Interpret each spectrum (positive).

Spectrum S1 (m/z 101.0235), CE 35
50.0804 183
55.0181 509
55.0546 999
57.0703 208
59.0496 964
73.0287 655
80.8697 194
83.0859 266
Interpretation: Composition C4H5O3+; not identified further. Some main peaks are unassigned, so the spectrum may be mixed. The spectrum may be mixed. Retention 132 s.

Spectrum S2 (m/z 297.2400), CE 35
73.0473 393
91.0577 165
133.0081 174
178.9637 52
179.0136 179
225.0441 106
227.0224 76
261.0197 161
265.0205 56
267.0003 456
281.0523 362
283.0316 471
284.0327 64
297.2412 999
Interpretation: Composition C16H34NaO3+; not identified further. This ion alone may not settle the call. Some main peaks are unassigned, so the spectrum may be mixed. The spectrum may be mixed. Retention 132 s.

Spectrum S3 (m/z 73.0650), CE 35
54.9944 90
55.0546 999 C4H7+ loss of H2O
56.2561 90
56.8339 111
59.4962 99
61.3945 85
61.4060 109
73.0650 411 precursor
Interpretation: Composition C4H9O+; not identified further. Retention 133 s.
Possible structures for C4H8O [M+H]+ (probability): 14% 2-methylpropanal, CC(C)C=O; 8% Butanone, CCC(C)=O; 4% Butanal, CCCC=O; 74% none of these

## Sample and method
Organism: Vibrio cholerae
Instrument: Thermo Fusion Orbitrap
Sample metadata: strain: N16961 background; method: rp pos; material: bacterial cells
Dataset: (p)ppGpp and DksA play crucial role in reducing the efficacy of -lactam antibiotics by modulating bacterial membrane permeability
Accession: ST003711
